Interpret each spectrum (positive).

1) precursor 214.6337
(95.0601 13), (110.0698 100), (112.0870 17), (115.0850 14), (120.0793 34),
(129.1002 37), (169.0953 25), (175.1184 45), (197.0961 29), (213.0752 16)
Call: No confident formula. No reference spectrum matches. It comes off at 96 s.

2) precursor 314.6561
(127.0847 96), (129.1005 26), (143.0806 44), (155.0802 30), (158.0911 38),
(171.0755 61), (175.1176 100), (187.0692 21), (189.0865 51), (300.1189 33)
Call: No confident formula. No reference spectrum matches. It comes off at 61 s.

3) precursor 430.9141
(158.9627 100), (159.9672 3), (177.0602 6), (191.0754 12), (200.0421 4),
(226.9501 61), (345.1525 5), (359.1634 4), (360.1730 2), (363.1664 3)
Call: Probably not a sample metabolite as such: salt cluster ion, C6O6F9Na4+. Estimated probability 0.95. It comes off at 56 s.

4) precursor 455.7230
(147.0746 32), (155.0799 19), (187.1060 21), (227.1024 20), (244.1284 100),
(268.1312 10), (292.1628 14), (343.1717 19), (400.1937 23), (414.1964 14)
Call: No confident formula. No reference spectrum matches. It comes off at 102 s.

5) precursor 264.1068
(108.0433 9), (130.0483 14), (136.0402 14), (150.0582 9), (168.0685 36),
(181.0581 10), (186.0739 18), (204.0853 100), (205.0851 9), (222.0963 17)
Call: Tentative composition C10H18NO7+. Estimated probability 0.83. It comes off at 85 s.
Possible structures for C10H17NO7 [M+H]+ (probability): 21% CC(=O)NC1C(O)OC(CO)C(OC(C)=O)C1O | 16% CC(=O)NC1C(O)OC(COC(C)=O)C(O)C1O | 63% something else
Peak formulas, by exact mass: 108.0433 C6H6NO+ | 204.0853 C8H14NO5+ | 222.0963 C8H16NO6+

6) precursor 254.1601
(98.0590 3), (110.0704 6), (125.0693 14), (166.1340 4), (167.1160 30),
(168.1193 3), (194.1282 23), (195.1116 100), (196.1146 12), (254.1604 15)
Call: Tentatively Verpacamide A, NC(N)=NCCCC1NC(=O)C2CCCN2C1=O or a related isomer (C11H19N5O2, [M+H]+). Estimated probability 0.58. It comes off at 80 s.
Possible structures for C11H19N5O2 [M+H]+ (probability): 58% Verpacamide A, NC(N)=NCCCC1NC(=O)C2CCCN2C1=O | 42% something else
Peak formulas, by exact mass: 110.0704 C5H8N3+ | 166.1340 C9H16N3+ | 167.1160 C7H13N5+• | 194.1282 C10H16N3O+ | 195.1116 C10H15N2O2+ | 254.1604 C11H20N5O2+ precursor

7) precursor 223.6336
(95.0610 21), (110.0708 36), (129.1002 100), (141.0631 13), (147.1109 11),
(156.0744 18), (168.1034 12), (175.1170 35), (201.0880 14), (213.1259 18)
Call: No confident formula. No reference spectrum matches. It comes off at 62 s.

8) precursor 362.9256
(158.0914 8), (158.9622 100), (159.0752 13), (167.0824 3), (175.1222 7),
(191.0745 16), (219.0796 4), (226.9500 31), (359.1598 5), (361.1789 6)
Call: Probably not a sample metabolite as such: salt cluster ion, C5HO6F6Na4+. Estimated probability 0.96. It comes off at 56 s.

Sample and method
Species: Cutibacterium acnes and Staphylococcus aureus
Acquired on: maXis
Sample metadata: material: culture supernatant XAD16 extract; method: C18 reversed phase, ESI positive, maXis Q-TOF; medium: BHI liquid medium; treatment: coculture; strain: KPA171202 and JE2; setting: anaerobic culture
Dataset: C.acnes and S.aureus BHI coculture Pos XAD
